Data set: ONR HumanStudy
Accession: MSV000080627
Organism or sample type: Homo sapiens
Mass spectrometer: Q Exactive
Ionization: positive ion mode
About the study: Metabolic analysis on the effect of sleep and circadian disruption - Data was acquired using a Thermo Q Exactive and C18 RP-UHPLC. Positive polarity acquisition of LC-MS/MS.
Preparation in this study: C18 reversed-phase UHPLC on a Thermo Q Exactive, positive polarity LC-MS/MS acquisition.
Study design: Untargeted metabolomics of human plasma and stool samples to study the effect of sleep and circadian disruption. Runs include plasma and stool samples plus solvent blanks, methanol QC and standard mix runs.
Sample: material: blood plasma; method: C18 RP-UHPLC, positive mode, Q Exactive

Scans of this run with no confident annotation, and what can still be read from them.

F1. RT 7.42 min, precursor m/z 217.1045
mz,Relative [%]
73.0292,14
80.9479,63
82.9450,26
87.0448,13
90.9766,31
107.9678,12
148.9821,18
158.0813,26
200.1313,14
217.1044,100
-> Reads as inorganic or metal-containing ion. This scan alone may not settle the call.

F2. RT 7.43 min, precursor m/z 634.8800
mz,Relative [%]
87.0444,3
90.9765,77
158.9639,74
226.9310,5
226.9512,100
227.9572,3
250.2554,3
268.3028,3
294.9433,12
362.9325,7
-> Reads as inorganic or metal-containing ion.

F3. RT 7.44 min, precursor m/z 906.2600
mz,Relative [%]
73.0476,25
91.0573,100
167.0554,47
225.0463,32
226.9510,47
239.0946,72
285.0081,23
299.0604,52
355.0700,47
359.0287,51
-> Reads as siloxane background ion.

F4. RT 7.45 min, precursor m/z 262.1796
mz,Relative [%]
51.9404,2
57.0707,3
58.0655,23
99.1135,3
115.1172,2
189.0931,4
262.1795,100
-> Ion C16H24NO2+, likely [M+H]+ of C16H23NO2; structure open. This scan alone may not settle the call.
Annotated peaks: 262.1795 = C16H24NO2+ (precursor); 58.0655 = C3H8N+; 57.0707 = C4H9+
Structure candidates for C16H25NO3 [M+H-H2O]+, most likely first: Axomadol, COc1cccc(C2(O)CC(O)CCC2CN(C)C)c1: 0.11; none of these: 0.89

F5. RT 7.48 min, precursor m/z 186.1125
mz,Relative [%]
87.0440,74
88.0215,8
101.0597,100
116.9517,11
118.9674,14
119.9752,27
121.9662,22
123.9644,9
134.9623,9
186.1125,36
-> Best ion formula, uncertain: C9H16NO3+.
Annotated peaks: 186.1125 = C9H16NO3+ (precursor); 101.0597 = C5H9O2+; 87.0440 = C4H7O2+

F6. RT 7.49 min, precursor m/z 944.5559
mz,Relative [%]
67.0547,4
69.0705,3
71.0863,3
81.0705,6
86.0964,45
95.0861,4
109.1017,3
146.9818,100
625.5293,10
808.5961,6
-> Small ions: 86.0964 C5H12N+, 81.0705 C6H9+. No formula scored well. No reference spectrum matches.

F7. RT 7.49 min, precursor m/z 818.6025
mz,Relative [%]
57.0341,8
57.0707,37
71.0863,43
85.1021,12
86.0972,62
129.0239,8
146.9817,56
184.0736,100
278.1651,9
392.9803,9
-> Small ions: 86.0972 C5H12N+, 71.0863 C5H11+, 57.0707 C4H9+, 57.0341 C3H5O+. No formula scored well. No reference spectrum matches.

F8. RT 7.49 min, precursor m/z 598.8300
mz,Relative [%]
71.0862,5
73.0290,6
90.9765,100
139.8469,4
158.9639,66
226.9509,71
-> Reads as inorganic or metal-containing ion.

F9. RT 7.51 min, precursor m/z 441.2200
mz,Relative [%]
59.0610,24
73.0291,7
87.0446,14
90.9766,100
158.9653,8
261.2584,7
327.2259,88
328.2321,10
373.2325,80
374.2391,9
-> Small ions: 87.0446 C4H7O2+, 73.0291 C3H5O2+, 59.0610 C2H7N2+. No formula scored well. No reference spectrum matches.

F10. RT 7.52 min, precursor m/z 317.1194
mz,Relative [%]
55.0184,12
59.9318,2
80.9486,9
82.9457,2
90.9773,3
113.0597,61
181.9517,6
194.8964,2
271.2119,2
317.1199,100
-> Best ion formula, uncertain: C12H22NaO8+. This ion alone may not settle the call.
Annotated peaks: 317.1199 = C12H22NaO8+ (precursor); 113.0597 = C6H9O2+; 55.0184 = C3H3O+

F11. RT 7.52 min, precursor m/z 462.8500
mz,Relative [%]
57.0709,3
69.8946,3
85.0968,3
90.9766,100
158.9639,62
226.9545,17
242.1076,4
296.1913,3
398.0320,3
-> Likely salt cluster ion: C4H8O10Cl2Na6K+.

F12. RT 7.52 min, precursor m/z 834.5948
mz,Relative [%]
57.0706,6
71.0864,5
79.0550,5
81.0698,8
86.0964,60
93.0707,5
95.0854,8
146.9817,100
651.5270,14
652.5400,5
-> Ion C46H86NNaO8P+, likely [M+Na]+ of C46H86NO8P; structure open. Likely class: Glycerophospholipids.
Annotated peaks: 146.9817 = C2H5NaO4P+; 95.0854 = C7H11+; 93.0707 = C7H9+; 86.0964 = C5H12N+; 81.0698 = C6H9+; 79.0550 = C6H7+; 71.0864 = C5H11+; 57.0706 = C4H9+

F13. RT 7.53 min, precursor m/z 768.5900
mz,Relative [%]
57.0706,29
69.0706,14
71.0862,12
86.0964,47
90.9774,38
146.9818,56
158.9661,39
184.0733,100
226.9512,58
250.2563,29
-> Probably PC O-36:4, C44H82NO7P, as [M+H]+. Much of the strong signal is not assigned to this ion.

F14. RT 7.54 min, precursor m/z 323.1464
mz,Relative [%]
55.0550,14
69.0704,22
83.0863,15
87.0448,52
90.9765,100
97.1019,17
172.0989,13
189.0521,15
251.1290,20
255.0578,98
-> Small ions: 97.1019 C7H13+, 87.0448 C4H7O2+, 83.0863 C6H11+, 69.0704 C5H9+, 55.0550 C4H7+. No formula scored well. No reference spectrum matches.

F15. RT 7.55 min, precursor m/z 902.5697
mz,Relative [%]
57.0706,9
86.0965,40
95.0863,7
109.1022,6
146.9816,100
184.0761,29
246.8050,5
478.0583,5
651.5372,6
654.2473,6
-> Best ion formula, uncertain: C45H86NNaO13P+. This ion alone may not settle the call.
Annotated peaks: 184.0761 = C12H10NO+; 146.9816 = C2H5NaO4P+; 95.0863 = C7H11+; 86.0965 = C5H12N+; 57.0706 = C4H9+

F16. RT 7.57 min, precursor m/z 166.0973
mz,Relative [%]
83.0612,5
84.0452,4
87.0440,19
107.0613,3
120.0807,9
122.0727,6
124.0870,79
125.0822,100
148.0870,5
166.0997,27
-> Ion C8H12N3O+, likely [M+H]+ of C8H11N3O; structure open.

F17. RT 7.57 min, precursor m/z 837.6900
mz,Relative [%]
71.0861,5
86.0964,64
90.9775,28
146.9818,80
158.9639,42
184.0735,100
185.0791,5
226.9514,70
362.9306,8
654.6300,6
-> Small ions: 86.0964 C5H12N+, 71.0861 C5H11+. No formula scored well. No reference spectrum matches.

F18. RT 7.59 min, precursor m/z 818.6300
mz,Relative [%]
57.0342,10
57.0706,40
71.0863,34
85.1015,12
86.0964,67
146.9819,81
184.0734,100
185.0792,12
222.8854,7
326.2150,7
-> Small ions: 86.0964 C5H12N+, 85.1015 C6H13+, 71.0863 C5H11+, 57.0706 C4H9+, 57.0342 C3H5O+. No formula scored well. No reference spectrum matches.

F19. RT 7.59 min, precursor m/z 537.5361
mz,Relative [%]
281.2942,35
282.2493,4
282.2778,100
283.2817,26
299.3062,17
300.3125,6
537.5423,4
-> [M+H]+ of C34H68N2O2; a weak lead is N-[2-(hexadecanoylamino)ethyl]hexadecanamide, CCCCCCCCCCCCCCCC(=O)NCCNC(=O)CCCCCCCCCCCCCCC or something close to it. Likely class: Fatty Acyls.
Annotated peaks: 299.3062 = C18H39N2O+; 282.2778 = C18H36NO+; 281.2942 = C18H37N2+
Structure candidates for C34H68N2O2 [M+H]+, most likely first: N-[2-(hexadecanoylamino)ethyl]hexadecanamide, CCCCCCCCCCCCCCCC(=O)NCCNC(=O)CCCCCCCCCCCCCCC: 0.68; none of these: 0.32

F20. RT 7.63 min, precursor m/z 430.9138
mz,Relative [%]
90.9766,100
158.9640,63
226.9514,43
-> Likely salt cluster ion: C6H6O12Na7+.

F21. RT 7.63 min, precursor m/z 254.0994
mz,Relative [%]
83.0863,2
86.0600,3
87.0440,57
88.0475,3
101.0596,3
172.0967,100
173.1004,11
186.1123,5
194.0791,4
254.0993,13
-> Tentatively 2-[acetyl(2-acetyloxyethyl)amino]ethyl acetate, CC(=O)OCCN(CCOC(C)=O)C(C)=O (C10H17NO5, [M+Na]+). Likely class: Carboxylic acids and derivatives.
Annotated peaks: 254.0993 = C10H17NNaO5+ (precursor); 194.0791 = C8H13NNaO3+; 186.1123 = C9H16NO3+; 172.0967 = C8H14NO3+; 87.0440 = C4H7O2+
Structure candidates for C10H17NO5 [M+Na]+, most likely first: 2-[acetyl(2-acetyloxyethyl)amino]ethyl acetate, CC(=O)OCCN(CCOC(C)=O)C(C)=O: 0.65; none of these: 0.35

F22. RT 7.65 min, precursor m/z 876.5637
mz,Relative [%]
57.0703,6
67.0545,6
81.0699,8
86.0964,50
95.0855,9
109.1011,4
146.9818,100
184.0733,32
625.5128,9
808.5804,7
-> Small ions: 95.0855 C7H11+, 86.0964 C5H12N+, 81.0699 C6H9+, 67.0545 C5H7+, 57.0703 C4H9+. No formula scored well. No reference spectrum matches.

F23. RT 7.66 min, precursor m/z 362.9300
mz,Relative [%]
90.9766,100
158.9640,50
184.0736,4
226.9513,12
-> Likely salt cluster ion: C2H9O10SNa6+.

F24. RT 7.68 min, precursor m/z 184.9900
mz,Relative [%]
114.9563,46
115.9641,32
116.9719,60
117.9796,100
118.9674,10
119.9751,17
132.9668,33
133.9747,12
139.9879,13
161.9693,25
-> Reads as inorganic or metal-containing ion.

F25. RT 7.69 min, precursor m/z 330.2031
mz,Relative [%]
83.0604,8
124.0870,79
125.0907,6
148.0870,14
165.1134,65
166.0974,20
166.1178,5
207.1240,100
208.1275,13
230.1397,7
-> Small ions: 83.0604 C4H7N2+. No formula scored well. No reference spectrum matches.

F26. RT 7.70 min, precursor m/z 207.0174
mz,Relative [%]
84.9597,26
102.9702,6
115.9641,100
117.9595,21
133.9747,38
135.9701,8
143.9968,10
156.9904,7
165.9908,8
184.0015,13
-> Reads as inorganic or metal-containing ion.

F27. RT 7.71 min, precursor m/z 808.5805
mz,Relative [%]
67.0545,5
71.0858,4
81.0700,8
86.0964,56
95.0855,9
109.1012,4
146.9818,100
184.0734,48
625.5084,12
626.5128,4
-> Best ion formula, uncertain: C44H84NNaO8P+. Likely class: Glycerophospholipids.
Annotated peaks: 146.9818 = C2H5NaO4P+; 109.1012 = C8H13+; 95.0855 = C7H11+; 86.0964 = C5H12N+; 81.0700 = C6H9+; 71.0858 = C5H11+; 67.0545 = C5H7+

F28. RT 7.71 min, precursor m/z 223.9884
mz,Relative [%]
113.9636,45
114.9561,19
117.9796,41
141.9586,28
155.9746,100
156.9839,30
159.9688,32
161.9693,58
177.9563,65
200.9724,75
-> Reads as inorganic or metal-containing ion.

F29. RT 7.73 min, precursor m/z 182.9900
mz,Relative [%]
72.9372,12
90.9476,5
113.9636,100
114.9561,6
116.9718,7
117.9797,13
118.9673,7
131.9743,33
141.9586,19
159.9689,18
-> Reads as inorganic or metal-containing ion.

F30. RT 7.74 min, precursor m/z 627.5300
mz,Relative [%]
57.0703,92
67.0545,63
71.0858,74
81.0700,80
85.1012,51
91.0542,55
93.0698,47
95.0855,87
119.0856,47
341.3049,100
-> Best ion formula, uncertain: C41H71O4+.
Annotated peaks: 341.3049 = C21H41O3+; 119.0856 = C9H11+; 95.0855 = C7H11+; 93.0698 = C7H9+; 91.0542 = C7H7+; 85.1012 = C6H13+; 81.0700 = C6H9+; 71.0858 = C5H11+; 67.0545 = C5H7+; 57.0703 = C4H9+
